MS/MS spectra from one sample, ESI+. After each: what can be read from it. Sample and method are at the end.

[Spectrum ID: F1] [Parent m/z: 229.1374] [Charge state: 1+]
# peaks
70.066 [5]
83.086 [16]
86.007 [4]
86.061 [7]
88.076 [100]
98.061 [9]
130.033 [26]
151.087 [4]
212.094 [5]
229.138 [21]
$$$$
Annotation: Likely N-cyclohexylmorpholine-4-carbothioamide, S=C(NC1CCCCC1)N1CCOCC1 (C11H20N2OS, [M+H]+). Class: Oxazinanes. (p = 0.71). Retention time: 15.4 min.
Fragment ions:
  70.066: C4H8N+
  83.086: C6H11+ (piece *C1CCCCC1)
  86.007: C3H4NS+
  86.061: C4H8NO+ (piece *N1CCOCC1)
  88.076: C4H10NO+ (piece *N1CCOCC1)
  98.061: C5H8NO+
  130.033: C5H8NOS+ (piece *C(=S)N1CCOCC1)
  151.087: C8H11N2O+
  229.138: C11H21N2OS+ (precursor)
Structure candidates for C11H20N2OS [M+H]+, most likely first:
  N-cyclohexylmorpholine-4-carbothioamide, S=C(NC1CCCCC1)N1CCOCC1 71%
  none of these 29%

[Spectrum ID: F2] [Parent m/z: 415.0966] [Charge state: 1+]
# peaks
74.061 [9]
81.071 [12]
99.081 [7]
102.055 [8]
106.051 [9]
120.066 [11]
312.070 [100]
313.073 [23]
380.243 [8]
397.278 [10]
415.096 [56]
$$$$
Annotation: Candidate ion formulas, none certain: C20H19N2O6S+, score 0.70. If right, neutral C20H18N2O6S, [M+H]+. If C20H19N2O6S+: assigned ions: 312.070 C17H14NO3S+, 120.066 C4H10NO3+, 106.051 C3H8NO3+, 102.055 C4H8NO2+, 99.081 C6H11O+, 81.071 C6H9+, 74.061 C3H8NO+. Retention time: 15.4 min.

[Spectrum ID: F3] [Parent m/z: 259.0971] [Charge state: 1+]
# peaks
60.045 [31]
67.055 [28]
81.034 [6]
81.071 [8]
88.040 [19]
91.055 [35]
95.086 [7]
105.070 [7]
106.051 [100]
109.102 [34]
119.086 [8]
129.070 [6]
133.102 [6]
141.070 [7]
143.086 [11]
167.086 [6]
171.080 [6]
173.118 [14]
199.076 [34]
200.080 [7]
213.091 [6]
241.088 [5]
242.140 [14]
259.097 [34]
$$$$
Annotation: Tentative composition C15H15O4+. Retention time: 15.4 min.

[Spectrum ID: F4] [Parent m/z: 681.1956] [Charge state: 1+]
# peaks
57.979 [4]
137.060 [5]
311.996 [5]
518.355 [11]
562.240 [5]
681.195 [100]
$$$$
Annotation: Tentative composition C33H38KO13+. Another ion of the same compound would help confirm this. Retention time: 15.4 min.

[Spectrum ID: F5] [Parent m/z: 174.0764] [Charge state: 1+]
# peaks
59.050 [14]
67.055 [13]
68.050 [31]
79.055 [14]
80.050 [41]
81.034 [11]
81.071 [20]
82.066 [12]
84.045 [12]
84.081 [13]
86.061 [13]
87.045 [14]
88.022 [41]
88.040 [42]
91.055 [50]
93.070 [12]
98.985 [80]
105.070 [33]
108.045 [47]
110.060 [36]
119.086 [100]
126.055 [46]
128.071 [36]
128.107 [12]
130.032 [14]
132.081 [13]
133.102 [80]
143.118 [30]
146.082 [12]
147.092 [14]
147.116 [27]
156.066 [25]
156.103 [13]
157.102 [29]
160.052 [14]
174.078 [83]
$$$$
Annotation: Tentative composition C7H12NO4+. Retention time: 15.4 min.

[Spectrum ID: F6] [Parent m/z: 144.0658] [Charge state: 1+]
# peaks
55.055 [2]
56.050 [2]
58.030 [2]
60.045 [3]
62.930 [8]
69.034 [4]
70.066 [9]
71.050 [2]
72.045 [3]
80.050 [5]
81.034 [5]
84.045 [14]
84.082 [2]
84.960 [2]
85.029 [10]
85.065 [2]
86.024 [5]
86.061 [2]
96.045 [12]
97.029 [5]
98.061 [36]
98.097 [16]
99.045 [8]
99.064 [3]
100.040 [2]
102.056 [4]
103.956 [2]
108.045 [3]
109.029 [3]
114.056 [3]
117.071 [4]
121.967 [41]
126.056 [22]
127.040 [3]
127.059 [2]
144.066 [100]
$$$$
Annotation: The ion is C6H10NO3+. (p = 1.00). Retention time: 15.4 min.
Fragment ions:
  55.055: C4H7+
  56.050: C3H6N+
  58.030: C2H4NO+
  60.045: C2H6NO+
  69.034: C4H5O+
  70.066: C4H8N+
  71.050: C4H7O+
  72.045: C3H6NO+
  80.050: C5H6N+
  81.034: C5H5O+
  84.045: C4H6NO+
  85.029: C4H5O2+
  85.065: C5H9O+
  86.024: C3H4NO2+
  86.061: C4H8NO+
  96.045: C5H6NO+
  97.029: C5H5O2+
  98.061: C5H8NO+
  99.045: C5H7O2+
  100.040: C4H6NO2+
  102.056: C4H8NO2+
  108.045: C6H6NO+
  109.029: C6H5O2+
  114.056: C5H8NO2+
  126.056: C6H8NO2+
  127.040: C6H7O3+
  144.066: C6H10NO3+ (precursor)

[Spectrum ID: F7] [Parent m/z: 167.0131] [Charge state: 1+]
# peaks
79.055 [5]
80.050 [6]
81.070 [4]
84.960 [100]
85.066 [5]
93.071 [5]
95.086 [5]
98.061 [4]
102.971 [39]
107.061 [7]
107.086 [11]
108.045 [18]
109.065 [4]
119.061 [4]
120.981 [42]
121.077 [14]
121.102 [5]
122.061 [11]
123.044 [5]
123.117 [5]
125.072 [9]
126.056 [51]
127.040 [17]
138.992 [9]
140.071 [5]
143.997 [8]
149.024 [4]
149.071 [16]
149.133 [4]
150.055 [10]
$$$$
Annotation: Reads as calcium adduct ion (CaC5H7N2O2+). (p = 0.65). Retention time: 15.4 min.

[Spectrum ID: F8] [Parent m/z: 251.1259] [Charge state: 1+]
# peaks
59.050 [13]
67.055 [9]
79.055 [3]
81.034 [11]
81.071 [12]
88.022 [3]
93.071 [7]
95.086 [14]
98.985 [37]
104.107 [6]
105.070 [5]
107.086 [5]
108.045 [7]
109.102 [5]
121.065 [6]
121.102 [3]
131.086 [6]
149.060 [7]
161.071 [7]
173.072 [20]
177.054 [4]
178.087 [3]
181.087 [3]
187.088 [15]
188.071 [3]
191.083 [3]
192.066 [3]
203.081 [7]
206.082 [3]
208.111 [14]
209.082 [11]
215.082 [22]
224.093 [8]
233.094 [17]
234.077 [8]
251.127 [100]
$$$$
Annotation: Ion C12H20NaO4+, likely [M+Na]+ of C12H20O4; structure open. (p = 0.73). Retention time: 15.4 min.
Fragment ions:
  59.050: C3H7O+
  67.055: C5H7+
  79.055: C6H7+
  81.034: C5H5O+
  81.071: C6H9+
  93.071: C7H9+
  95.086: C7H11+
  105.070: C8H9+
  107.086: C8H11+
  109.102: C8H13+
  121.065: C8H9O+
  121.102: C9H13+
  131.086: C10H11+
  149.060: C9H9O2+
  177.054: C8H10NaO3+
  181.087: C10H13O3+
  251.127: C12H20NaO4+ (precursor)

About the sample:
Source: Cyrtopodium glutiniferum
Acquired on: Q Exactive Plus
Preparation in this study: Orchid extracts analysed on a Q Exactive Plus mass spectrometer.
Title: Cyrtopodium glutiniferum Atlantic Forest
